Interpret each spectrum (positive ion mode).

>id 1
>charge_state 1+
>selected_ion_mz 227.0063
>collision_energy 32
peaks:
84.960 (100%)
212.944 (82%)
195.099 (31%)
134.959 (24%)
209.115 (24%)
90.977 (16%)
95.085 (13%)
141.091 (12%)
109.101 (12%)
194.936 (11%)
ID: Formula: undetermined. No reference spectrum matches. The spectrum may be mixed. Elutes at 13.0 min.

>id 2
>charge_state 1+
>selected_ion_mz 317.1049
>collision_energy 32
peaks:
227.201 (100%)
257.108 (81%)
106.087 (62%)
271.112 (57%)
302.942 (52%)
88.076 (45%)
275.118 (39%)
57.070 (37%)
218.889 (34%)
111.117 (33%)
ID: Fragments with one fitting formula: 111.117 C8H15+, 106.087 C4H12NO2+, 88.076 C4H10NO+, 57.070 C4H9+. Formula: undetermined. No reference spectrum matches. The spectrum may be mixed. Elutes at 13.0 min.

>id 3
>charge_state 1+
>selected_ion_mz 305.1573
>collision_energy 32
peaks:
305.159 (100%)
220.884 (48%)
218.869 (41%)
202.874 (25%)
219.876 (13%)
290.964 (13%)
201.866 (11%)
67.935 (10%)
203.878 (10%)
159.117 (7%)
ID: Fragments with one fitting formula: 159.117 C12H15+. Formula: undetermined. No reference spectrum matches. The spectrum may be mixed. Elutes at 13.0 min.

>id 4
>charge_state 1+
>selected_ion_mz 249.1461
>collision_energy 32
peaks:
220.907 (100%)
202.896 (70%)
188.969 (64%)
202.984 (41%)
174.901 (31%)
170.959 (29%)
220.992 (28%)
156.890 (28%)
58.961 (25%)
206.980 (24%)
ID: Likely inorganic or metal-containing ion. The spectrum may be mixed. Elutes at 13.0 min.

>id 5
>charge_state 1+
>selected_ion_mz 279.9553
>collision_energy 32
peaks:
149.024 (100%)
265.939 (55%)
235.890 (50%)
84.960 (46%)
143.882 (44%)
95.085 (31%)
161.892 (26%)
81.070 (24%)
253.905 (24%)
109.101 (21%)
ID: Likely inorganic or metal-containing ion. A better scan would help confirm this. Elutes at 13.1 min.

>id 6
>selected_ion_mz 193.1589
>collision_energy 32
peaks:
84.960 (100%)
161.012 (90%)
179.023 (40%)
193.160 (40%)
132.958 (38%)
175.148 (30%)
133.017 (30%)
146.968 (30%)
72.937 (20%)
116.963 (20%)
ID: The ion is C13H21O+. Another ion of the same compound would help confirm this. Much of the strong signal is not assigned to this ion. The spectrum may be mixed. Elutes at 13.1 min.

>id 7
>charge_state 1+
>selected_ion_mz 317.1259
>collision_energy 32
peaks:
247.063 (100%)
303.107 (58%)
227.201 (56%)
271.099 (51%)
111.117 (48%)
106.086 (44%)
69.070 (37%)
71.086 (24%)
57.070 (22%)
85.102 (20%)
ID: Fragments with one fitting formula: 111.117 C8H15+, 106.086 C4H12NO2+, 85.102 C6H13+, 71.086 C5H11+, 69.070 C5H9+, 57.070 C4H9+. Formula: undetermined. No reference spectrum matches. The spectrum may be mixed. Elutes at 13.1 min.

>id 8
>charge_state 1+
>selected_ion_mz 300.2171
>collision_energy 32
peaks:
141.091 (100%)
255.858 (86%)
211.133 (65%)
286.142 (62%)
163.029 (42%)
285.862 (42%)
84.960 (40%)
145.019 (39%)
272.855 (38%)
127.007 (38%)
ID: Fragments with one fitting formula: 141.091 C8H13O2+. Formula: undetermined. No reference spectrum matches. The spectrum may be mixed. Elutes at 13.1 min.

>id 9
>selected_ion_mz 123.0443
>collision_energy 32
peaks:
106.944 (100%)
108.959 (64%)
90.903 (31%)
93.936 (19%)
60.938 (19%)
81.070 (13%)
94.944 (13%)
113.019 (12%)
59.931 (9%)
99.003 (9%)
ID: The ion is C7H7O2+. Possibly formed in the source. Much of the strong signal is not assigned to this ion. The spectrum may be mixed. Elutes at 13.1 min.

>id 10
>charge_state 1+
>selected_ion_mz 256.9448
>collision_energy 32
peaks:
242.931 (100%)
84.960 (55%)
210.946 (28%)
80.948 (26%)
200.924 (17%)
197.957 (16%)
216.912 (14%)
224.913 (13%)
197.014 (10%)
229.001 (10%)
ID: Likely inorganic or metal-containing ion. The spectrum may be mixed. Elutes at 13.2 min.

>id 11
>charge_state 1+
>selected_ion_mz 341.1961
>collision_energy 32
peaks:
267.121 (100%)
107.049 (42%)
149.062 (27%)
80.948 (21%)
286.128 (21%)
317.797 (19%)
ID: Tentative composition C18H29O6+. Another ion of the same compound would help confirm this. Elutes at 13.2 min.

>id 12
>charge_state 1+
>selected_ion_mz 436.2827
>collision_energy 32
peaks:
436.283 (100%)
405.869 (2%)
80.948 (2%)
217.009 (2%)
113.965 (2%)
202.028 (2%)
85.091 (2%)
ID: The ion is C26H39NNaO3+. Another ion of the same compound would help confirm this. Elutes at 13.2 min.

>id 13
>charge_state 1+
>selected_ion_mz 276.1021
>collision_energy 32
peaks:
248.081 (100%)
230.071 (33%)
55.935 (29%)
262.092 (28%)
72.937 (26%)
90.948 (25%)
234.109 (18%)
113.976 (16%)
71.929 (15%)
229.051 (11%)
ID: Likely iron adduct ion: FeC11H24O4+. The spectrum may be mixed. Elutes at 13.3 min.

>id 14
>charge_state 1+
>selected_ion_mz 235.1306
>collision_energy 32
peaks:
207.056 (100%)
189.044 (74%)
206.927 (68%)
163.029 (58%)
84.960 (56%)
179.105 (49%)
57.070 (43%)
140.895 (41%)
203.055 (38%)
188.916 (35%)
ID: Tentative composition C12H20NaO3+. This spectrum alone may not be enough to confirm it. The spectrum may be mixed. Elutes at 13.3 min.

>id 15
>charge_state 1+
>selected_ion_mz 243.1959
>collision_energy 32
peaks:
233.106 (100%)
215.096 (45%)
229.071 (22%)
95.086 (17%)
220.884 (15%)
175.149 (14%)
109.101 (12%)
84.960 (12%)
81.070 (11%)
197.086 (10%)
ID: The ion is C14H27O3+. A better scan would help confirm this. Much of the strong signal is not assigned to this ion. The spectrum may be mixed. Elutes at 13.3 min.

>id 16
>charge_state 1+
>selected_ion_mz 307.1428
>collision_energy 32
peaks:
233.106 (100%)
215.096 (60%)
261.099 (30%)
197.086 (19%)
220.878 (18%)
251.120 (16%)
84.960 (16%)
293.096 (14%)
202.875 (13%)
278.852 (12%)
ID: Likely iron adduct ion: FeC10H27N4O3+. The spectrum may be mixed. Elutes at 13.3 min.

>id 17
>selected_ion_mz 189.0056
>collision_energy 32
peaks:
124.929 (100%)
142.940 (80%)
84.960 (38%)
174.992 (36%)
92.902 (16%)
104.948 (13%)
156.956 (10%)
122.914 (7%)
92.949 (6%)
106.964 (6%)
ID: Likely inorganic or metal-containing ion. The spectrum may be mixed. Elutes at 13.3 min.

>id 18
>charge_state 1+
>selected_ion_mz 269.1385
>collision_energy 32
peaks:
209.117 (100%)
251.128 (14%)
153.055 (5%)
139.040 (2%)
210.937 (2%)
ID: [M+H]+ of C14H20O5; best candidate, uncertain: CCCCCc1oc(CCC(=O)O)c(C(=O)O)c1C. Elutes at 13.3 min.
Peak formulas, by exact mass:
251.128: C14H19O4+ (loss of H2O)
209.117: C12H17O3+ (loss of C2H4O2)
153.055: C8H9O3+ (loss of C6H12O2)
Possible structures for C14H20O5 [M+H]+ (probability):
CCCCCc1oc(CCC(=O)O)c(C(=O)O)c1C (63%)
something else (37%)

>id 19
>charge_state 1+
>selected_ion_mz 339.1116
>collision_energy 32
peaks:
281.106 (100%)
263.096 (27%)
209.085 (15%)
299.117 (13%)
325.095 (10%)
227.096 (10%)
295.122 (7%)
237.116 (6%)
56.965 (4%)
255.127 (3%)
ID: Candidate ion formulas, none certain: C13H23O8S+ (score 0.12, explains 69%). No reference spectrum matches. Elutes at 13.3 min.

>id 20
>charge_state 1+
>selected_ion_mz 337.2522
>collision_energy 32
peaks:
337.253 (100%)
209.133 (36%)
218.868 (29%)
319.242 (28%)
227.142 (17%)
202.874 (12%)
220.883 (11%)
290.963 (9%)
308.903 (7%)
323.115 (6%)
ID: The ion is C24H33O+. Possibly formed in the source. The spectrum may be mixed. Elutes at 13.4 min.

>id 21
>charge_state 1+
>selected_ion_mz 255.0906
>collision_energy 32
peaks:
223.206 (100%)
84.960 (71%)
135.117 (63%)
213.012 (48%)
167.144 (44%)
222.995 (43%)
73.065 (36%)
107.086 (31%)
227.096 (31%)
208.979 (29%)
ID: Precursor loses CO to 227.096. Fragments with one fitting formula: 135.117 C10H15+, 107.086 C8H11+, 73.065 C4H9O+. Formula: undetermined. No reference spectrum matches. The spectrum may be mixed. Elutes at 13.4 min.

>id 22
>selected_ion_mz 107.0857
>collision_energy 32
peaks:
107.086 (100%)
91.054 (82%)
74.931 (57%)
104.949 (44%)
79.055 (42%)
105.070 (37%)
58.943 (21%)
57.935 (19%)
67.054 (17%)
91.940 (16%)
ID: The ion is C8H11+. Elutes at 13.4 min.

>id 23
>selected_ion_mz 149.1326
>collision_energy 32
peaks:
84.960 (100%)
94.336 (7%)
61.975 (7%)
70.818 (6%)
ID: The ion is C11H17+. Possibly formed in the source. Much of the strong signal is not assigned to this ion. The spectrum may be mixed. Elutes at 13.4 min.

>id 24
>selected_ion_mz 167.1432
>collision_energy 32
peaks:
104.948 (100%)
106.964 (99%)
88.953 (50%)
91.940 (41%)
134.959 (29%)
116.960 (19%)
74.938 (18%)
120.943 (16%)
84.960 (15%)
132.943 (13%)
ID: The ion is C11H19O+. Possibly formed in the source. Much of the strong signal is not assigned to this ion. The spectrum may be mixed. Elutes at 13.5 min.

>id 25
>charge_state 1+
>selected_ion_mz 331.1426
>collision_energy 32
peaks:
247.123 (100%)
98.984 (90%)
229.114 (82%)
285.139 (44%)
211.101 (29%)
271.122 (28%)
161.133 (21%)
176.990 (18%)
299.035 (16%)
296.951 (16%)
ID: Precursor loses C2H4O2 to 271.122. Fragments with one fitting formula: 161.133 C12H17+. Formula: undetermined. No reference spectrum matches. Elutes at 13.5 min.

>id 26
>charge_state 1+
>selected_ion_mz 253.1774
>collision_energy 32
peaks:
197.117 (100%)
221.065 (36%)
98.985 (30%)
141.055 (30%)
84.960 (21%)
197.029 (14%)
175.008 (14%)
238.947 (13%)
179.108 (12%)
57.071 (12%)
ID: Fragments with one fitting formula: 57.071 C4H9+. Formula: undetermined. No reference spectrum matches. The spectrum may be mixed. Elutes at 13.5 min.

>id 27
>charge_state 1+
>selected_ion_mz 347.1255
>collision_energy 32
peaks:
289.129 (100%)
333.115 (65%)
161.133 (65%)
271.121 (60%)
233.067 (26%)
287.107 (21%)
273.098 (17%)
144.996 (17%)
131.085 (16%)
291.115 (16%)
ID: Fragments with one fitting formula: 161.133 C12H17+. Formula: undetermined. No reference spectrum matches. Elutes at 13.5 min.

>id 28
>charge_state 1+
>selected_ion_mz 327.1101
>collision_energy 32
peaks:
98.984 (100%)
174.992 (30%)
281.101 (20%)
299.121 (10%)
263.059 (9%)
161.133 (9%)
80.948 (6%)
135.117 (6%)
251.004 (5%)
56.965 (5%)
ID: Fragments with one fitting formula: 161.133 C12H17+, 135.117 C10H15+. Formula: undetermined. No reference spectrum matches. The spectrum may be mixed. Elutes at 13.5 min.

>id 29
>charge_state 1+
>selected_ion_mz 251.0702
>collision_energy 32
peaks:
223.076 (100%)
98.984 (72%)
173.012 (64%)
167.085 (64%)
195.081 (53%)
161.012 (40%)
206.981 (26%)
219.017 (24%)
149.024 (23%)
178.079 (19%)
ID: Ion C16H11O3+, likely [M+H]+ of C16H10O3; structure open. The spectrum may be mixed. Elutes at 13.5 min.

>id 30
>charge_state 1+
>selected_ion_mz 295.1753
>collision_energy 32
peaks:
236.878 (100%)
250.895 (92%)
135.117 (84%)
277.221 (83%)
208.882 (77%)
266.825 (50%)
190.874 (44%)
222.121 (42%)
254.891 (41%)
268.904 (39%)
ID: Tentative composition C13H27O7+. This spectrum alone may not be enough to confirm it. Much of the strong signal is not assigned to this ion. The spectrum may be mixed. Elutes at 13.6 min.

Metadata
Sample origin: Homo sapiens
Mass spectrometer: Thermo Q Exactive HF-X Orbitrap
Material: NIST SRM 1950 blood plasma
Run type: standard
This injection: chromatography: Reversed phase; Acquity UPLC HSS T3 C18 (100 x 2.1mm, 1.8um)
Data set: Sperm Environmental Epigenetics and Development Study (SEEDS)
